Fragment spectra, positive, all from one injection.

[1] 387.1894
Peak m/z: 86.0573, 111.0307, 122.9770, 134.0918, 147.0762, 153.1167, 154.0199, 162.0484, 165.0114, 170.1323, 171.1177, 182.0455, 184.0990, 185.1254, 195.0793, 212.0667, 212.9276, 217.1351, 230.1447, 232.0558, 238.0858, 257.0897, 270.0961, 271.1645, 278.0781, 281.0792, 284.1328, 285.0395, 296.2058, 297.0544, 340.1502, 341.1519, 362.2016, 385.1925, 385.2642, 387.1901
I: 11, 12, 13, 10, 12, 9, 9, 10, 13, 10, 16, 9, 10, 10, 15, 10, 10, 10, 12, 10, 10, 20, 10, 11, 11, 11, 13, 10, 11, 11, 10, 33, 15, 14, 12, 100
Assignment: Tentative composition C19H28N2NaO5+. This ion alone may not settle the call. RT = 2.9 min

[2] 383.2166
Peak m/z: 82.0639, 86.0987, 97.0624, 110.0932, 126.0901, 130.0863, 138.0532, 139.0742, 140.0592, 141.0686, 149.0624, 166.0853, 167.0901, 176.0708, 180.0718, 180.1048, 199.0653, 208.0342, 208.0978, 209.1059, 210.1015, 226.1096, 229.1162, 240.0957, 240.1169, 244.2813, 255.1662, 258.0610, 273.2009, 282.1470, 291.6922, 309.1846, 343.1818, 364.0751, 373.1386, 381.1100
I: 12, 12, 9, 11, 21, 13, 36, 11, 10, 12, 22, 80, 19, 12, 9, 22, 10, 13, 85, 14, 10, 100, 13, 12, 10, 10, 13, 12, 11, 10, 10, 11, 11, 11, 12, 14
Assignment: Tentative composition C19H31N2O6+. This ion alone may not settle the call. RT = 2.9 min

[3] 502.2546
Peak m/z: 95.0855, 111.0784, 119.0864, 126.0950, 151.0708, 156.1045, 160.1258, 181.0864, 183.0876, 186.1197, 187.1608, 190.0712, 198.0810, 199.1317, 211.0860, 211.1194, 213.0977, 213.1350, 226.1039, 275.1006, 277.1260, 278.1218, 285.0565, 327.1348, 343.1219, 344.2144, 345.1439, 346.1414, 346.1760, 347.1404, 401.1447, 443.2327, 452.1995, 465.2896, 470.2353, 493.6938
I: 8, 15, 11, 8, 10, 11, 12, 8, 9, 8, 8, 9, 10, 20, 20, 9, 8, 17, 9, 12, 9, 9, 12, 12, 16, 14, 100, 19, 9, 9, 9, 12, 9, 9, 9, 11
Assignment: Small ions: 119.0864 C9H11+, 95.0855 C7H11+. RT = 3.1 min

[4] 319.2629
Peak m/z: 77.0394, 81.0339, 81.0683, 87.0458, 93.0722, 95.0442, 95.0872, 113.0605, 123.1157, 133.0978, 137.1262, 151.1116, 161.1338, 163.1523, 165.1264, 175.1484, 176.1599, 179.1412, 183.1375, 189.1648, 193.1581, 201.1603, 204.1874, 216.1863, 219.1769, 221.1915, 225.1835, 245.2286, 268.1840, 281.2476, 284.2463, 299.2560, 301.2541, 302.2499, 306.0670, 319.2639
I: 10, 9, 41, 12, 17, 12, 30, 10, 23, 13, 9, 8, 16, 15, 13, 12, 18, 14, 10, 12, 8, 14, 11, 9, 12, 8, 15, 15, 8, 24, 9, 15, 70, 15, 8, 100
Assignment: Composition C21H35O2+; not identified further. RT = 4.3 min

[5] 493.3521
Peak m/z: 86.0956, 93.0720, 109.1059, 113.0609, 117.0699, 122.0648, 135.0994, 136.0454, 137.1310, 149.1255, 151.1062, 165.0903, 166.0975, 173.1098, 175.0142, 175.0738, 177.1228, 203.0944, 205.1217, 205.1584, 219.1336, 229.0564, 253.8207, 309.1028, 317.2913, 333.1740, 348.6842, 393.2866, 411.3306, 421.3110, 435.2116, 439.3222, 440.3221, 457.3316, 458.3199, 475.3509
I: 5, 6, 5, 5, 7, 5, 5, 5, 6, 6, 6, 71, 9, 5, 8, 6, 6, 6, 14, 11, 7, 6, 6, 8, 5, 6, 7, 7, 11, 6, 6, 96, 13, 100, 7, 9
ion: -, -, -, -, C9H9+, -, -, -, -, -, -, C10H13O2+, -, -, -, -, -, -, C13H17O2+, C14H21O+, -, -, -, -, -, -, -, -, -, C29H41O2+, -, C29H43O3+, -, C29H45O4+, -, -
Assignment: Tentative composition C29H49O6+. Confidence 0.82. RT = 4.8 min

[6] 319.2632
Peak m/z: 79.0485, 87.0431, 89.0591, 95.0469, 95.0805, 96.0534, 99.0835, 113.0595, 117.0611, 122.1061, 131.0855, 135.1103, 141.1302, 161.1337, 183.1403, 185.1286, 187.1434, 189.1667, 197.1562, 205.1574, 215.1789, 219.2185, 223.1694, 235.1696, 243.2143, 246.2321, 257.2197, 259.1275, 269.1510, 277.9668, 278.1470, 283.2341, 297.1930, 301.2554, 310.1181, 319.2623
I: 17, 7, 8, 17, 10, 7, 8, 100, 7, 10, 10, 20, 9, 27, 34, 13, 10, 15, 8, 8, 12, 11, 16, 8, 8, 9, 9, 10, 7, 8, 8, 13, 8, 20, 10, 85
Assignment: Composition C21H35O2+; not identified further. RT = 5.6 min

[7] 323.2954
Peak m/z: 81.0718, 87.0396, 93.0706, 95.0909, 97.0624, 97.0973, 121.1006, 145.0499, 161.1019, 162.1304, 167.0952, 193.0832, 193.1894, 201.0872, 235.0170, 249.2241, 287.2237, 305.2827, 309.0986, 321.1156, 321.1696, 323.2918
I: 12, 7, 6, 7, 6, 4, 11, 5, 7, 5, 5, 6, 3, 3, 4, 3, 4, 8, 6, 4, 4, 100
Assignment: Tentative composition C21H39O2+. May be an in-source fragment. RT = 6.4 min
